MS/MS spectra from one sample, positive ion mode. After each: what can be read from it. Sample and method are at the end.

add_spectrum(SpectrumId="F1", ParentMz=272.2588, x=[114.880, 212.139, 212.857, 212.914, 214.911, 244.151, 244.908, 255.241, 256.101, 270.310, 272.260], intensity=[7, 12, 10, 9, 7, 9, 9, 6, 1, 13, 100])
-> Tentative composition C16H34NO2+. Elutes at 6.1 min.

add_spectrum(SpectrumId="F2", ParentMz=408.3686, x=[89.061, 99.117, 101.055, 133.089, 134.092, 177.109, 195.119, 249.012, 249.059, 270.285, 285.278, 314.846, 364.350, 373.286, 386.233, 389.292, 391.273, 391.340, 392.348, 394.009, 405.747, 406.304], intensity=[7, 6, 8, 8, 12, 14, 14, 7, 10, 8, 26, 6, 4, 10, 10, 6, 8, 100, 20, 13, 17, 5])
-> Tentative composition C22H50NO5+. Elutes at 7.4 min.

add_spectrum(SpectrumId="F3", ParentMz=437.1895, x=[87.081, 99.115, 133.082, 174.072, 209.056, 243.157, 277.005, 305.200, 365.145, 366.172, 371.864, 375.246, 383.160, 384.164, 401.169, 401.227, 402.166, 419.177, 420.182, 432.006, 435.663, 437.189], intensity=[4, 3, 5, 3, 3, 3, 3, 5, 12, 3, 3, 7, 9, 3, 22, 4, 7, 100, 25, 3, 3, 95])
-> Losses from the precursor: H2O to 419.177, 2 H2O to 401.169. Formula candidates: C16H29N4O10+, score 0.15. Elutes at 6.2 min.

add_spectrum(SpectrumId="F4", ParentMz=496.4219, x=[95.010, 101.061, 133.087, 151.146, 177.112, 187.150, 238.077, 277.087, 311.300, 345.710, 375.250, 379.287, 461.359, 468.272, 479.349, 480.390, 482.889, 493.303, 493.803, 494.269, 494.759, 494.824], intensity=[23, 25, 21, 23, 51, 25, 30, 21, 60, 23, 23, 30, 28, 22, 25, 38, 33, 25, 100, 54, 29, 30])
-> Composition C26H58NO7+; not identified further. This scan alone may not settle the call. Some main peaks are unassigned, so the spectrum may be mixed. Elutes at 7.4 min.

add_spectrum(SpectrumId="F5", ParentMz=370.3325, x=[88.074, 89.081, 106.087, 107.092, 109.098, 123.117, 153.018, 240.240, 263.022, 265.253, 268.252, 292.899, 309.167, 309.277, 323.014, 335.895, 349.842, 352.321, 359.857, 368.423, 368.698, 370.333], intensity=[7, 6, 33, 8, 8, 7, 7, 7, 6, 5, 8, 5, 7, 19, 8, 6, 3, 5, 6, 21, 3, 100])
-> Composition C22H44NO3+; not identified further. Elutes at 6.8 min.

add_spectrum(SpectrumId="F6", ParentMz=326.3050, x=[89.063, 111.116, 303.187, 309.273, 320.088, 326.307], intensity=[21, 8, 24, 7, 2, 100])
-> Composition C20H40NO2+; not identified further. Elutes at 7.0 min.

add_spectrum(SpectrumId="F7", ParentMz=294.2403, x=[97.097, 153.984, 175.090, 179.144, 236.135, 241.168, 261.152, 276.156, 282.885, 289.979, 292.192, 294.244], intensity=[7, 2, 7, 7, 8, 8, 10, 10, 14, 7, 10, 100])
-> Tentative composition C18H32NO2+. This scan alone may not settle the call. Elutes at 6.1 min.

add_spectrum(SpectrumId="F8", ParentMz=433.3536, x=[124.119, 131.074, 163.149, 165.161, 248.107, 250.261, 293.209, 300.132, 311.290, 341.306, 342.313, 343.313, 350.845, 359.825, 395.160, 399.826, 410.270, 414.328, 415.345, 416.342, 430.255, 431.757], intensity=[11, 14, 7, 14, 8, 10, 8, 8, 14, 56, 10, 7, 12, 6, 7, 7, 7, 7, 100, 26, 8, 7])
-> Ion C24H49O6+, likely [M+H]+ of C24H48O6; structure open. Likely class: Glycerolipids. Estimated probability 0.75. Elutes at 7.4 min.
Peaks:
163.149 C12H19+
341.306 C21H41O3+
415.345 C24H47O5+
Ranked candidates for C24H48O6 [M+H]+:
48% 3-(2,3-Dihydroxypropoxy)-2-hydroxypropyl stearate, CCCCCCCCCCCCCCCCCC(=O)OCC(O)COCC(O)CO
8% CC(C)CCCCCCCCCCCCCCC(=O)OCC(O)COCC(O)CO
3% CCCCCCCCCCCCCCCCCC(=O)OC(CO)COCC(O)CO
41% not listed

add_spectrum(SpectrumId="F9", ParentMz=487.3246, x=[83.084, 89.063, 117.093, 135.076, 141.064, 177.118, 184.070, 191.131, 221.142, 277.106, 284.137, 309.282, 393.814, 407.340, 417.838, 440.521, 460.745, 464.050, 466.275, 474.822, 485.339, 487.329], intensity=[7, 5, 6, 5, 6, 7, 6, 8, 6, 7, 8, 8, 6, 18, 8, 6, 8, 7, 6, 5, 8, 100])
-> Low-mass fragments fit 117.093 C6H13O2+, 83.084 C6H11+. Elutes at 6.3 min.

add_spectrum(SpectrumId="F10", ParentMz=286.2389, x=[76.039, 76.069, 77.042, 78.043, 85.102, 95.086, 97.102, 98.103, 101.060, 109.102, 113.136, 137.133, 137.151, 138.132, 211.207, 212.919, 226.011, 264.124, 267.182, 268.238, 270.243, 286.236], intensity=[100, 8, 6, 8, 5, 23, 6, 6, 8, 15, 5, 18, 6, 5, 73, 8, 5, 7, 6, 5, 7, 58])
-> [M+H]+ of C16H31NO3; probably Gly-C14:0, CCCCCCCCCCCCCC(=O)NCC(=O)O or a near isomer. Likely class: Carboxylic acids and derivatives. Estimated probability 0.82. Elutes at 6.2 min.
Peaks:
76.039 C2H6NO2+
85.102 C6H13+
95.086 C7H11+
97.102 C7H13+
101.060 C5H9O2+
109.102 C8H13+
137.133 C10H17+
211.207 C14H27O+
286.236 C16H32NO3+ (precursor)
Ranked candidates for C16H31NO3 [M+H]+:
82% Gly-C14:0, CCCCCCCCCCCCCC(=O)NCC(=O)O
18% not listed

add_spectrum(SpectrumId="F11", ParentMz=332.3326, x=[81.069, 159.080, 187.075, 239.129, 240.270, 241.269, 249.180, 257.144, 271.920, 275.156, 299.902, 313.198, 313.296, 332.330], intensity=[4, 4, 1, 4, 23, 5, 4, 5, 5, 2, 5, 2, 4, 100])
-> [M]+ of C23H42N; probably Benzyl-dimethyl-tetradecylammonium, CCCCCCCCCCCCCC[N+](C)(C)Cc1ccccc1 or a near isomer. Elutes at 6.3 min.

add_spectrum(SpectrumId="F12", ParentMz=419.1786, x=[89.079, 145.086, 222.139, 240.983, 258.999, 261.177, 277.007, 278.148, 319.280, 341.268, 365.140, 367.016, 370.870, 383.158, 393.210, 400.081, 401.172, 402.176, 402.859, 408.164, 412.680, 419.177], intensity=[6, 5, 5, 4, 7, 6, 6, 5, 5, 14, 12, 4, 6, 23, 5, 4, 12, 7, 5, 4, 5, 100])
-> Losses from the precursor: H2O to 401.172, 2 H2O to 383.158. Elutes at 6.2 min.

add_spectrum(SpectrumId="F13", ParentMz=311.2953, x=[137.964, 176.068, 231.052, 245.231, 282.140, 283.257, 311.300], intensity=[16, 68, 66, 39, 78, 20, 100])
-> Tentative composition C20H39O2+. This scan alone may not settle the call. Elutes at 7.0 min.

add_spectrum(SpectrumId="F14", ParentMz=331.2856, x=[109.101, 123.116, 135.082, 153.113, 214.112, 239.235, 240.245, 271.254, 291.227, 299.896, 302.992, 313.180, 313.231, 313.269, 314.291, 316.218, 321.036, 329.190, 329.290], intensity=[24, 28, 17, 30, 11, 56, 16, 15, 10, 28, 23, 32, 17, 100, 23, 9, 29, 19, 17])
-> Ion C19H39O4+, likely [M+H]+ of C19H38O4; structure open. Some main peaks are unassigned, so the spectrum may be mixed. Elutes at 7.2 min.

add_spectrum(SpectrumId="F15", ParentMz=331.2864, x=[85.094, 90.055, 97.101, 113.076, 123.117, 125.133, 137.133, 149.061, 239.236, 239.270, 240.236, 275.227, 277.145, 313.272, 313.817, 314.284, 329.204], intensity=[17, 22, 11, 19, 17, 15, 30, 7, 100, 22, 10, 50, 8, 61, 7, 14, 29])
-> Tentative composition C19H39O4+. Estimated probability 0.85. Elutes at 7.1 min.
Peaks:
97.101 C7H13+
123.117 C9H15+
125.133 C9H17+
137.133 C10H17+
239.236 C16H31O+
313.272 C19H37O3+

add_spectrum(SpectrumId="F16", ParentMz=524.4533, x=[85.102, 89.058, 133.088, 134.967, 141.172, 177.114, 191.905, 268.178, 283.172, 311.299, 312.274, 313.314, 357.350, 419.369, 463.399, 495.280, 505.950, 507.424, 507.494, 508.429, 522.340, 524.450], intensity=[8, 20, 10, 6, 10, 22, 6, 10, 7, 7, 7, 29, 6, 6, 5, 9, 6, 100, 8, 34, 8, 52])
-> Tentative composition C28H62NO7+. Estimated probability 0.58. Elutes at 8.0 min.
Peaks:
85.102 C6H13+
268.178 C11H26NO6+
419.369 C24H51O5+
463.399 C26H55O6+
507.424 C28H59O7+
524.450 C28H62NO7+ (precursor)
Ranked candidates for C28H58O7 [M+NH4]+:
38% CCCCCCCCCCCCCCCCOCCOCCOCCOCCOCCOCCO
62% not listed

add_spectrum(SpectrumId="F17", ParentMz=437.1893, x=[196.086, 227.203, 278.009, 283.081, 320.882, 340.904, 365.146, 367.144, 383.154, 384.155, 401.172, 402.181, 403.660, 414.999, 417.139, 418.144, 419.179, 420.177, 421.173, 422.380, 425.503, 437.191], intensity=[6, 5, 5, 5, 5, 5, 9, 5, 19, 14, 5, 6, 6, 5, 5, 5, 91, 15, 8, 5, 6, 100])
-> Losses from the precursor: H2O to 419.179, 3 H2O to 383.154. Formula candidates: C25H29N2O3S+, score 0.14; C21H29N2O8+, score 0.11. Elutes at 6.2 min.

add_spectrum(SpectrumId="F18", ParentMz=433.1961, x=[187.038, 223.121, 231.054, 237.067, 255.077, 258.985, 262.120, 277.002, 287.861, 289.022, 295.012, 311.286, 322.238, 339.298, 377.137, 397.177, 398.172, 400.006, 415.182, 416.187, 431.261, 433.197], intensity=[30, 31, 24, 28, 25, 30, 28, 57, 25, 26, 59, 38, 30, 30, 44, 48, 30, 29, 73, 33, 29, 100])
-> Losses from the precursor: H2O to 415.182, 2 H2O to 397.177, C4H8 to 377.137. Elutes at 6.8 min.

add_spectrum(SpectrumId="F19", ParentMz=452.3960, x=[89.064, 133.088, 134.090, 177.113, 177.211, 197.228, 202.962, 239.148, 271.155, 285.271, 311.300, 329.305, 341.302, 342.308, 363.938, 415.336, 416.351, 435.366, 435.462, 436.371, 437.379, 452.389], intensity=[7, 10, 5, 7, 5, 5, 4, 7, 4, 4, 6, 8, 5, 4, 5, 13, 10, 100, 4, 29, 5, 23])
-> Ion C24H54NO6+, likely [M+NH4]+ of C24H50O6; structure open. Likely class: Organooxygen compounds. This scan alone may not settle the call. Estimated probability 0.93. Elutes at 7.4 min.
Peaks:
197.228 C14H29+
239.148 C10H23O6+
341.302 C21H41O3+
435.366 C24H51O6+
Ranked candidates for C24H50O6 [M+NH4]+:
47% CCCCCCCCCCCCCCOCCOCCOCCOCCOCCO
53% not listed

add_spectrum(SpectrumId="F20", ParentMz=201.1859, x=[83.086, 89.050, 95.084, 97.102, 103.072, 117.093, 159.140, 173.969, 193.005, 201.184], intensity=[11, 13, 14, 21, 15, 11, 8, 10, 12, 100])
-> Tentative composition C12H25O2+. Estimated probability 0.51. Elutes at 6.3 min.
Peaks:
83.086 C6H11+
95.084 C7H11+
97.102 C7H13+
117.093 C6H13O2+
159.140 C9H19O2+
201.184 C12H25O2+ (precursor)

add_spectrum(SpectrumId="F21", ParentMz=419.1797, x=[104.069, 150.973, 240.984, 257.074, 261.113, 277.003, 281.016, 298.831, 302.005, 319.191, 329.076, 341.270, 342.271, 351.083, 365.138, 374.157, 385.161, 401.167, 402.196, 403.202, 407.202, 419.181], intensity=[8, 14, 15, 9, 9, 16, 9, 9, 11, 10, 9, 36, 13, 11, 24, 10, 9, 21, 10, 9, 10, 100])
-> Losses from the precursor: H2O to 401.167, CH3NO to 374.157. Elutes at 6.2 min.

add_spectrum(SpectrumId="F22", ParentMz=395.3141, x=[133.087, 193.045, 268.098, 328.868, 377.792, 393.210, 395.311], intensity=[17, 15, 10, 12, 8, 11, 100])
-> Tentative composition C24H43O4+. This scan alone may not settle the call. Elutes at 8.3 min.

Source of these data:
Organism: Homo sapiens
Instrument: maXis
This injection: clinical group: healthy; method: C18 reverse phase, ESI positive, maXis; material: facial skin swab; extract: ethanol-water 1:1
Project: Shiseido skin samples
